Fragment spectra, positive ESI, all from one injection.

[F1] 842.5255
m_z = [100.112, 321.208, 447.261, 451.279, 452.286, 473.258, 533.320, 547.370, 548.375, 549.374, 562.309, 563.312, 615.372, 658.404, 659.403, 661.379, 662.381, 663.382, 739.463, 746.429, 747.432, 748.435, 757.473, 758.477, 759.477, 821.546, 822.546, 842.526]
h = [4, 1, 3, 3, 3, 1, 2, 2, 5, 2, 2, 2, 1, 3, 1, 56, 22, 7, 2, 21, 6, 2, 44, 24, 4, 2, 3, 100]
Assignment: Likely formula C43H73N5O10 ([M+Na]+, ion C43H73N5NaO10+). Class: Peptidomimetics. (p = 0.88). RT 6.4 min.
Candidates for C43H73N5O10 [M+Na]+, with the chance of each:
  CCC=C(C)C1OC(=O)C(C)N(C)C(=O)C(C(C)C)NC(=O)CN(C)C(=O)C(CC(C)C)N(C)C(=O)C(C(C)C)NC(=O)C(C(C)C)OC(=O)C(C)=CCC(O)C1C (0.43)
  Aurilide C, CCC=C(C)C1OC(=O)C(C)N(C)C(=O)C(C(C)C)N=C(O)CN(C)C(=O)C(C(C)CC)N(C)C(=O)C(C(C)C)N=C(O)C(C(C)C)OC(=O)C(C)=CCC(O)C1C (0.24)
  none of these (0.33)
Peaks:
  100.112 = C6H14N+
  758.477 = C41H69NNaO10+ (C2H4N4 lost)
  842.526 = precursor

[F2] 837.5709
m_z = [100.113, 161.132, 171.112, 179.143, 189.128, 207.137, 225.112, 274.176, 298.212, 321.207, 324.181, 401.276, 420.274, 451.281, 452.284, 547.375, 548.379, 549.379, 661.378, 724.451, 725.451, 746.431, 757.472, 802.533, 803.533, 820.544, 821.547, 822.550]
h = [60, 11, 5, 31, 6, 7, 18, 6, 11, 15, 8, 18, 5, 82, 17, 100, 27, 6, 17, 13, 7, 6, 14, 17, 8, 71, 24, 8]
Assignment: Precursor loses NH3 to 820.544, H2O + NH3 to 802.533. Low-mass fragments fit 100.113 C6H14N+. Formula: undetermined. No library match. RT 6.5 min.

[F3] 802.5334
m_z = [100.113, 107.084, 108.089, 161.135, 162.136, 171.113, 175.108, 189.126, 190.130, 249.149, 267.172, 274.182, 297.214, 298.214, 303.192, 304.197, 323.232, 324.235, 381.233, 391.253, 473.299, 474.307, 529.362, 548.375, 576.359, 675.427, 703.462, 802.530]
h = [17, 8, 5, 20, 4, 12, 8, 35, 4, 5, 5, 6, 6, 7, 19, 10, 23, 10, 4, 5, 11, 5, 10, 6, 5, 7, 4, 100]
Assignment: Tentative composition C43H72N5O9+. This ion alone may not settle the call. (p = 0.51). RT 6.5 min.
Peaks:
  100.113 = C6H14N+
  171.113 = C8H15N2O2+
  175.108 = C7H15N2O3+
  189.126 = C11H15N3+•
  249.149 = C15H21O3+
  267.172 = C14H23N2O3+
  274.182 = C17H24NO2+
  297.214 = C11H29N4O5+
  303.192 = C14H27N2O5+
  304.197 = C12H26N5O4+
  323.232 = C18H31N2O3+
  391.253 = C17H35N4O6+
  548.375 = C35H50NO4+
  576.359 = C26H50N5O9+
  703.462 = C38H63N4O8+ (C5H9NO lost)
  802.530 = precursor

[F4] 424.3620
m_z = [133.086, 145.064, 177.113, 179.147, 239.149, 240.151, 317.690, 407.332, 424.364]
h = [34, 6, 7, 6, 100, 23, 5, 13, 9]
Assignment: [M+NH4]+ of C22H46O6; probably Laureth-5, CCCCCCCCCCCCOCCOCCOCCOCCOCCO or a near isomer. (p = 0.76). RT 6.5 min.
Candidates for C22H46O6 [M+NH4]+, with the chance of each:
  Laureth-5, CCCCCCCCCCCCOCCOCCOCCOCCOCCO (0.42)
  CCCCCCCCCCC(C)OCCOCCOCCOCCOCCO (0.17)
  CCCCCCCCCC(CC)OCCOCCOCCOCCOCCO (0.04)
  CCCCCCCC(CCCC)OCCOCCOCCOCCOCCO (0.03)
  none of these (0.34)
Peaks:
  239.149 = C10H23O6+
  424.364 = precursor

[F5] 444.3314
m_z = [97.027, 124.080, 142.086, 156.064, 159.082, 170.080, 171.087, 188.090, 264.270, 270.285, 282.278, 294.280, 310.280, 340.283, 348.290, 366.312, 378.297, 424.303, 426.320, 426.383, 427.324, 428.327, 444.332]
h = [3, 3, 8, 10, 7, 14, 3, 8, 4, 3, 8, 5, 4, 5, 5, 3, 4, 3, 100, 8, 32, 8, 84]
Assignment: Tentative composition C24H46NO6+. (p = 0.66). RT 6.7 min.
Peaks:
  142.086 = C7H12NO2+
  156.064 = C7H10NO3+
  282.278 = C18H36NO+
  294.280 = C19H36NO+
  340.283 = C20H38NO3+
  348.290 = C22H38NO2+ (C2H8O4 lost)
  426.320 = C24H44NO5+ (H2O lost)
  444.332 = precursor

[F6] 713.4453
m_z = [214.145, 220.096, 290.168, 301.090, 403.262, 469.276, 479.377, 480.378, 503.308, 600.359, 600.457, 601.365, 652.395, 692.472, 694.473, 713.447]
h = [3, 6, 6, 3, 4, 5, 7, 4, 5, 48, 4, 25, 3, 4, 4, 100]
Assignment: Likely formula C37H62N4O8 ([M+Na]+, ion C37H62N4NaO8+). A better scan would help confirm this. (p = 0.87). RT 6.7 min.
Peaks:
  214.145 = C11H20NO3+
  290.168 = C10H25N3NaO5+
  403.262 = C26H36NaO2+
  600.359 = C31H51N3NaO7+
  601.365 = C31H52N3NaO7+•
  652.395 = C35H55N3NaO7+ (C2H7NO lost)
  713.447 = precursor

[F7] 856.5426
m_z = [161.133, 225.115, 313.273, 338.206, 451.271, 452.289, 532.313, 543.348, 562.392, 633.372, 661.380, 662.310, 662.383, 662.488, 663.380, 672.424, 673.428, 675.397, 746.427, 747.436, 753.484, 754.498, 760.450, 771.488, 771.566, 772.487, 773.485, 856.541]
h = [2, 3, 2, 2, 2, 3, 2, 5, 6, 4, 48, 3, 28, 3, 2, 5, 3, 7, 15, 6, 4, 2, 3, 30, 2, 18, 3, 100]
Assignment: Likely formula C44H75N5O10 ([M+Na]+, ion C44H75N5NaO10+). (p = 0.78). RT 7.0 min.
Candidates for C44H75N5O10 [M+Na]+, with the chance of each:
  Aurilide B, CCC=C(C)C1OC(=O)C(C)N(C)C(=O)C(C(C)C)NC(=O)CN(C)C(=O)C(C(C)CC)N(C)C(=O)C(C(C)C)NC(=O)C(C(C)CC)OC(=O)C(C)=CCC(O)C1C (0.10)
  Aurilide A, CCC=C(C)C1OC(=O)C(C)N(C)C(=O)C(C(C)C)NC(=O)CN(C)C(=O)C(CC(C)C)N(C)C(=O)C(C(C)C)NC(=O)C(C(C)CC)OC(=O)C(C)=CCC(O)C1C (0.04)
  none of these (0.86)
Peaks:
  161.133 = C12H17+
  313.273 = C19H37O3+
  662.383 = C34H57NNaO10+
  746.427 = C36H61N5NaO10+
  856.541 = precursor

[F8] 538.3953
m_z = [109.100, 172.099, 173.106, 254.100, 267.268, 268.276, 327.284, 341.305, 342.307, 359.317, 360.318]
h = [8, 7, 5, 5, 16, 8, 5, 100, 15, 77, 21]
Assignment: A weak lead: MGMG 18:0, C27H52O9, [M+NH4]+. (p = 0.52). RT 7.0 min.
Peaks:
  109.100 = C8H13+
  267.268 = C18H35O+
  341.305 = C21H41O3+
  359.317 = C21H43O4+

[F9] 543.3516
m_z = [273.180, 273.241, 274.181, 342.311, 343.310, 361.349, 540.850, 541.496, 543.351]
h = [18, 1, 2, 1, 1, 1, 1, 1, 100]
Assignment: Composition C27H52NaO9+; not identified further. This ion alone may not settle the call. RT 7.2 min.

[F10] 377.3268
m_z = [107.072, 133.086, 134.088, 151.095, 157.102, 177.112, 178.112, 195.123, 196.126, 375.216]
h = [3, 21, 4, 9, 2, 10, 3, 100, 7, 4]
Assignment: [M+H]+ of C21H44O5; a weak lead is 2-[2-[2-(2-tridecoxyethoxy)ethoxy]ethoxy]ethanol, CCCCCCCCCCCCCOCCOCCOCCOCCO or something close to it. (p = 0.57). RT 7.2 min.
Candidates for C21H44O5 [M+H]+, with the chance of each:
  2-[2-[2-(2-tridecoxyethoxy)ethoxy]ethoxy]ethanol, CCCCCCCCCCCCCOCCOCCOCCOCCO (0.57)
  none of these (0.43)
Peaks:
  195.123 = C8H19O5+

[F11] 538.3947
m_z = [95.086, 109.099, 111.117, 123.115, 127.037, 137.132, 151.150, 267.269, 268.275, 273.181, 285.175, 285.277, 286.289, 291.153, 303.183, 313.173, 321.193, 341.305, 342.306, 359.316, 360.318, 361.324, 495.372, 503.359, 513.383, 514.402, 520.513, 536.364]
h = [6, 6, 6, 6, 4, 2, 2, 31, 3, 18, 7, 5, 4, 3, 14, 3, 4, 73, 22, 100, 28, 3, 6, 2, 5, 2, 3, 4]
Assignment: Low-mass fragments fit 111.117 C8H15+, 95.086 C7H11+. Formula: undetermined. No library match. RT 7.2 min.

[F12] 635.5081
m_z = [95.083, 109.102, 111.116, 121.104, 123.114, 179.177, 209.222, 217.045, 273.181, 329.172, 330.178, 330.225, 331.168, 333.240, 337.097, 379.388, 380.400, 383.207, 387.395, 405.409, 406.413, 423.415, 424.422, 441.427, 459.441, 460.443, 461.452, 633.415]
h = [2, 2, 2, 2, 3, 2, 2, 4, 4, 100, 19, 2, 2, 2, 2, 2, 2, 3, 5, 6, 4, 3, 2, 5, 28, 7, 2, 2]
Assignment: Tentative composition C35H71O9+. A better scan would help confirm this. RT 7.3 min.

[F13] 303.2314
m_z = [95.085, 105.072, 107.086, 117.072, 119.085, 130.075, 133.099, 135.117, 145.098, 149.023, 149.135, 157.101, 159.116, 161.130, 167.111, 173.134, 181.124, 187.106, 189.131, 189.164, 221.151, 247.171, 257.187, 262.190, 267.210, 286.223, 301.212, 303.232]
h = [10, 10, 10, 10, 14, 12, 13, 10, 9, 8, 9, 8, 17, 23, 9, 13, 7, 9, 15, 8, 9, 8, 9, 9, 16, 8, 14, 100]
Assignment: Composition C20H31O2+; not identified further. RT 7.4 min.

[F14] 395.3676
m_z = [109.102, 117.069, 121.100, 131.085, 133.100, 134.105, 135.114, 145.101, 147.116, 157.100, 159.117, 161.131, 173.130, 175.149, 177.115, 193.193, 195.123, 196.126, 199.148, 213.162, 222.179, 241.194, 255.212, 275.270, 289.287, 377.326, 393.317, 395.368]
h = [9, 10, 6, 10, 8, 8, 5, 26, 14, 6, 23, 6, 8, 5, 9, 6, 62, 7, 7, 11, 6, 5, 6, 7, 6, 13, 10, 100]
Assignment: Tentative composition C29H47+. RT 7.4 min.

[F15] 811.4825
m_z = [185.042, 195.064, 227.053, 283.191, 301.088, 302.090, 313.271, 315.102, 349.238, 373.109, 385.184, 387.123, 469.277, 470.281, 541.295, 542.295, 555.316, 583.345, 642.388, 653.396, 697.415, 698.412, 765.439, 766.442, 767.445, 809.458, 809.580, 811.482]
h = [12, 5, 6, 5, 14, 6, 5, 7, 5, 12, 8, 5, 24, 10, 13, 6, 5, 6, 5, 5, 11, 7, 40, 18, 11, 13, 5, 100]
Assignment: Precursor loses C2H6O to 765.439. Formula: undetermined. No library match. RT 7.5 min.

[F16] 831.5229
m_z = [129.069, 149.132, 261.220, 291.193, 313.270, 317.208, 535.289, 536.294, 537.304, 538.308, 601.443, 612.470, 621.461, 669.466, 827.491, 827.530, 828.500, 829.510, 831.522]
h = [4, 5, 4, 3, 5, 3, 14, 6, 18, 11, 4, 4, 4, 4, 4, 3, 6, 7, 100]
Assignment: Precursor loses C6H10O5 to 669.466. Low-mass fragments fit 149.132 C11H17+, 129.069 C10H9+. Formula: undetermined. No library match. RT 7.5 min.

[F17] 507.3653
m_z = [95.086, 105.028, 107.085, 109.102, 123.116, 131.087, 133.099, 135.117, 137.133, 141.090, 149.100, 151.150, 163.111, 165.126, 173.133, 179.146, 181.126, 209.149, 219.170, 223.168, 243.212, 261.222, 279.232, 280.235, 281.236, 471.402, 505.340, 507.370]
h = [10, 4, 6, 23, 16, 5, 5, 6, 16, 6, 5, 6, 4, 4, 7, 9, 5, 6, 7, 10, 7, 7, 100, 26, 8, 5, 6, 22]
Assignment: Low-mass fragments fit 173.133 C13H17+, 137.133 C10H17+, 135.117 C10H15+, 109.102 C8H13+, 107.085 C8H11+, 95.086 C7H11+. Formula: undetermined. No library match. RT 7.5 min.

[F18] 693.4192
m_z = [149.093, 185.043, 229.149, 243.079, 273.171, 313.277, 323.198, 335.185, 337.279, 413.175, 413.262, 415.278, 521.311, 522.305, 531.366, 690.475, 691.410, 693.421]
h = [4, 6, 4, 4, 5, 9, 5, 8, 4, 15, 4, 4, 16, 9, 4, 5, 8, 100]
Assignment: Tentative composition C36H62NaO11+. (p = 0.64). RT 7.6 min.
Peaks:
  149.093 = C8H14NaO+
  185.043 = C8H9O5+
  273.171 = C14H25O5+
  323.198 = C20H28NaO2+
  531.366 = C30H52NaO6+
  693.421 = precursor

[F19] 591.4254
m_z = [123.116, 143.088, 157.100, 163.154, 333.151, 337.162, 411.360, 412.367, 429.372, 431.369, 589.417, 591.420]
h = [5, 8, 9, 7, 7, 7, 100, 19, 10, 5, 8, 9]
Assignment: [M+H]+ of C35H58O7; a weak lead is CCC(CCC(C)C1CCC2C3C(=O)C=C4CC(OC5OC(CO)C(O)C(O)C5O)CCC4(C)C3CCC12C)C(C)C or something close to it. (p = 0.58). RT 7.8 min.
Candidates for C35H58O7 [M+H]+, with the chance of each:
  CCC(CCC(C)C1CCC2C3C(=O)C=C4CC(OC5OC(CO)C(O)C(O)C5O)CCC4(C)C3CCC12C)C(C)C (0.58)
  none of these (0.42)
Peaks:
  123.116 = C9H15+
  157.100 = C12H13+
  337.162 = C18H25O6+
  411.360 = C29H47O+
  412.367 = C29H48O+•
  429.372 = C29H49O2+
  431.369 = C32H47+

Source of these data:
Species: Cyanobacteria
Mass spectrometer: maXis
Study: Cyanobacteria Plate 32 33 34
